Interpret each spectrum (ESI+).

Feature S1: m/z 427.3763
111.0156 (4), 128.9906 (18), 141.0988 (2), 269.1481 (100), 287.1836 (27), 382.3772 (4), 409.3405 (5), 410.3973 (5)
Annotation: The ion is C26H51O4+. This scan alone may not settle the call. Some main peaks are unassigned, so the spectrum may be mixed. Observed at 6.3 min.

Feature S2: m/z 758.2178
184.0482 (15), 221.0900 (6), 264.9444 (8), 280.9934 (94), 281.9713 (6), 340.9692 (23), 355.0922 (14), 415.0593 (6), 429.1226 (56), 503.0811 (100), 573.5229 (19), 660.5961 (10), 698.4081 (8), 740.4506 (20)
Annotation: Likely siloxane background ion. This scan alone may not settle the call. Observed at 5.0 min.

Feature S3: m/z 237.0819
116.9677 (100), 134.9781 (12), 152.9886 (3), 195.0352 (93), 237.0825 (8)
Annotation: Probably not a sample metabolite as such: calcium adduct ion, CaC8H21O3S+. Observed at 5.4 min.

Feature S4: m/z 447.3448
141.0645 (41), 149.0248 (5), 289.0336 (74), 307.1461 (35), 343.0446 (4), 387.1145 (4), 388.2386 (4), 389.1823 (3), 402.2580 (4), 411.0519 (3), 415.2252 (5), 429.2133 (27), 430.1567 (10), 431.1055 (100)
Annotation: Ion formula probably C28H47O4+. This scan alone may not settle the call. Some main peaks are unassigned, so the spectrum may be mixed. Observed at 6.0 min.

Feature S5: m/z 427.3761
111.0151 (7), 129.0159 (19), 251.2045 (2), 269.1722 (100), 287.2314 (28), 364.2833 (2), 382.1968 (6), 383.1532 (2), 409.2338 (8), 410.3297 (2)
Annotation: The ion is C26H51O4+. This scan alone may not settle the call. Some main peaks are unassigned, so the spectrum may be mixed. Observed at 5.3 min.

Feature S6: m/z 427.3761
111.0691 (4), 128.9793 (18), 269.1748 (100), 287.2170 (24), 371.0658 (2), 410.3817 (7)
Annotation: The ion is C26H51O4+. This scan alone may not settle the call. Some main peaks are unassigned, so the spectrum may be mixed. Observed at 4.2 min.

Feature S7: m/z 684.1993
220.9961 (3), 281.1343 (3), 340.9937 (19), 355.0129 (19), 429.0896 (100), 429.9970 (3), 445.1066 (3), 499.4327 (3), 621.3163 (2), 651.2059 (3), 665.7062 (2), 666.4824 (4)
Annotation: Likely siloxane background ion. This scan alone may not settle the call. Observed at 5.2 min.

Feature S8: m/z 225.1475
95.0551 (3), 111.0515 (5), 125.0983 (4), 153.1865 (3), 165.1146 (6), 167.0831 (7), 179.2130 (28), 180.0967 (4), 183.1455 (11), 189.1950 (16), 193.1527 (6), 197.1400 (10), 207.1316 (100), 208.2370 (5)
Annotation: Ion formula probably C13H21O3+. This spectrum alone may not be enough to confirm it. Some main peaks are unassigned, so the spectrum may be mixed. Observed at 6.5 min.

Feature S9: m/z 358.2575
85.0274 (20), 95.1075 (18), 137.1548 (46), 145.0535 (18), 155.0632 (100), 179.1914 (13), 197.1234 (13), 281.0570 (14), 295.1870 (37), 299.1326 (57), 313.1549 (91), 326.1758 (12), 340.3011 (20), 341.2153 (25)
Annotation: Ion formula probably C19H36NO5+. This scan alone may not settle the call. Some main peaks are unassigned, so the spectrum may be mixed. Observed at 4.6 min.

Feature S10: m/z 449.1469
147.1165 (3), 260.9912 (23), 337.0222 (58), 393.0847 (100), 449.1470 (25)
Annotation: Ion formula probably C19H31O8P2+. This scan alone may not settle the call. Observed at 5.0 min.
Possible structures for C19H30O8P2 [M+H]+ (probability): CC(C)(C)c1ccc(OP2(=O)OCC3(COP(=O)(O)OC3)CO2)c(C(C)(C)C)c1 0.32; not listed 0.68
Fragment ions: 260.9912 = C5H11O8P2+; 337.0222 = C11H15O8P2+; 393.0847 = C15H23O8P2+ loss of C4H8; 449.1470 = C19H31O8P2+ (precursor)

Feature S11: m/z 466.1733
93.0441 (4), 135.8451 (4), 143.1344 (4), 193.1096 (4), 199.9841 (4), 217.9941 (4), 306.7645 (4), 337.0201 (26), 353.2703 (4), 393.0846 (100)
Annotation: Ion formula probably C19H34NO8P2+. Another ion of the same compound would help confirm this. Observed at 5.0 min.
Fragment ions: 393.0846 = C15H23O8P2+ loss of C4H11N

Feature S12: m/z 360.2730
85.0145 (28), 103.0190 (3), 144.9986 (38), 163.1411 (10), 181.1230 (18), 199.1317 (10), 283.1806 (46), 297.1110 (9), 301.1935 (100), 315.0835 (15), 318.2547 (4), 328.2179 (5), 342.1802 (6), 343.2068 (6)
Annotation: Ion formula probably C19H38NO5+. This scan alone may not settle the call. Some main peaks are unassigned, so the spectrum may be mixed. Observed at 5.3 min.

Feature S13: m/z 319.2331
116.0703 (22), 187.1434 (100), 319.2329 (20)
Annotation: Likely formula C14H30N4O4 ([M+H]+, ion C14H31N4O4+). Observed at 4.1 min.
Possible structures for C14H30N4O4 [M+H]+ (probability): COC(=O)NCCCNCCCCNCCCNC(=O)OC (in silico) 0.20; not listed 0.80
Fragment ions: 116.0703 = C5H10NO2+; 187.1434 = C9H19N2O2+; 319.2329 = C14H31N4O4+ (precursor)

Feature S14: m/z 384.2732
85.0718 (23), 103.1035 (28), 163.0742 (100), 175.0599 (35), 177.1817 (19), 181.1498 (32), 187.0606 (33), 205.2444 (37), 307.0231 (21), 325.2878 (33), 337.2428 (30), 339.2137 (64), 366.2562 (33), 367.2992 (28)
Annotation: Ion formula probably C21H38NO5+. Observed at 5.5 min.

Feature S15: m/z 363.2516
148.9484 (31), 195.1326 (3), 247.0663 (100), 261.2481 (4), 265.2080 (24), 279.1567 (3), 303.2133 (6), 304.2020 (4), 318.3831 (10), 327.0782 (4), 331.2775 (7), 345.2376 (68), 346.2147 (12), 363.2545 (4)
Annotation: Ion formula probably C22H35O4+. Some main peaks are unassigned, so the spectrum may be mixed. Observed at 6.1 min.

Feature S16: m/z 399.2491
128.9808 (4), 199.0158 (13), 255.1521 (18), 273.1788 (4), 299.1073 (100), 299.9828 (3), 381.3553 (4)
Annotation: The ion is C18H40O7P+. This scan alone may not settle the call. Some main peaks are unassigned, so the spectrum may be mixed. Observed at 5.2 min.

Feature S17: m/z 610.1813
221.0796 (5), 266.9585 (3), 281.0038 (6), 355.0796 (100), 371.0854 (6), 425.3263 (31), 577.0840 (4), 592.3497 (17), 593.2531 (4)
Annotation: Likely siloxane background ion. This scan alone may not settle the call. Observed at 5.9 min.

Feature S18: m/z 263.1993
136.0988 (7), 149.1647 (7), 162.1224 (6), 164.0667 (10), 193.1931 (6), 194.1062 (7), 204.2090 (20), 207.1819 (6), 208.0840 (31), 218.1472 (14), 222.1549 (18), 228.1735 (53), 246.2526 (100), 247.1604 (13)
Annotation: The ion is C17H27O2+. This scan alone may not settle the call. Some main peaks are unassigned, so the spectrum may be mixed. Observed at 5.2 min.

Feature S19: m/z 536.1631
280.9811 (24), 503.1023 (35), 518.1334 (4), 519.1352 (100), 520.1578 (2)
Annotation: Likely siloxane background ion. This scan alone may not settle the call. Observed at 4.6 min.

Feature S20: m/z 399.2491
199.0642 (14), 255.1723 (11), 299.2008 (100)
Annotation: The ion is C18H40O7P+. This scan alone may not settle the call. Observed at 6.2 min.

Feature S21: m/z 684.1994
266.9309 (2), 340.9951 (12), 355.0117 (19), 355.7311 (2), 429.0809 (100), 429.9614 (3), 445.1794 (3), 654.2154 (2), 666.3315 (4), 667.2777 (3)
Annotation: Likely siloxane background ion. This scan alone may not settle the call. Observed at 6.3 min.

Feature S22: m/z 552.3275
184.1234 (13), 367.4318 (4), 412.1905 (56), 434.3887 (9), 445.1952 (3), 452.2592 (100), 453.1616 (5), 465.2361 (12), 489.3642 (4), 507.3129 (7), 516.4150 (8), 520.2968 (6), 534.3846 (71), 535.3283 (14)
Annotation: The ion is C26H51NO9P+. This scan alone may not settle the call. Some main peaks are unassigned, so the spectrum may be mixed. Observed at 4.9 min.

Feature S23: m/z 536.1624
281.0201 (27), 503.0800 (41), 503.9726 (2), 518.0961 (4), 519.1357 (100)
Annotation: Likely siloxane background ion. This scan alone may not settle the call. Observed at 5.6 min.

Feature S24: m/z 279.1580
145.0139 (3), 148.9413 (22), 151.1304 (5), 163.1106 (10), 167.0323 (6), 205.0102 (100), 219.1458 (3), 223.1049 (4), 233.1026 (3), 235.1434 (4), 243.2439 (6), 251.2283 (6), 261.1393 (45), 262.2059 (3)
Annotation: The ion is C16H23O4+. This scan alone may not settle the call. Some main peaks are unassigned, so the spectrum may be mixed. Observed at 5.1 min.

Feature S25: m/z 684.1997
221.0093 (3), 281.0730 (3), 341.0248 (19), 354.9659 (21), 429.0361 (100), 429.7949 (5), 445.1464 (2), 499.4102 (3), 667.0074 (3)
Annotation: Likely siloxane background ion. This scan alone may not settle the call. Observed at 4.2 min.

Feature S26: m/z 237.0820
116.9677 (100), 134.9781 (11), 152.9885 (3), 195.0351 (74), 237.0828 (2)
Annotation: Probably not a sample metabolite as such: calcium adduct ion, CaC8H21O3S+. Observed at 6.4 min.

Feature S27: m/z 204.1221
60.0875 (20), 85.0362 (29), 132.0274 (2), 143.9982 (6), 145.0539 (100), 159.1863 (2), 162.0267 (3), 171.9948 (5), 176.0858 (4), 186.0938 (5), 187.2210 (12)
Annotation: Ion formula probably C9H18NO4+. Some main peaks are unassigned, so the spectrum may be mixed. Observed at 3.9 min.

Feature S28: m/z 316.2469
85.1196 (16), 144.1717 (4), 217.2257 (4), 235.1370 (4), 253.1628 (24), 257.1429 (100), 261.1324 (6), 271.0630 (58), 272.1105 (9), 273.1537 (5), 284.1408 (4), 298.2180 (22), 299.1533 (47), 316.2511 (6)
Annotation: Ion formula probably C17H34NO4+. This scan alone may not settle the call. Some main peaks are unassigned, so the spectrum may be mixed. Observed at 5.6 min.

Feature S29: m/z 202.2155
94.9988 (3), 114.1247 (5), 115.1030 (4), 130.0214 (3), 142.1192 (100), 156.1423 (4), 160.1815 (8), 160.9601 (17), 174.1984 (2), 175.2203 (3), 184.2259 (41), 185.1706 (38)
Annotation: Ion formula probably C12H28NO+. Some main peaks are unassigned, so the spectrum may be mixed. Observed at 6.1 min.

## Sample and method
Source: Mus musculus
Mass spectrometer: LTQ Orbitrap Velos
Study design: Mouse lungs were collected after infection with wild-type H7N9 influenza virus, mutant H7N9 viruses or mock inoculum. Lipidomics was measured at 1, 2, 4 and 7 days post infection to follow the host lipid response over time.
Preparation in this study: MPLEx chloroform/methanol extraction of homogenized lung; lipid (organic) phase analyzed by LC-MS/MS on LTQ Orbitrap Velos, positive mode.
Material: lung
Time: 4 days
Method: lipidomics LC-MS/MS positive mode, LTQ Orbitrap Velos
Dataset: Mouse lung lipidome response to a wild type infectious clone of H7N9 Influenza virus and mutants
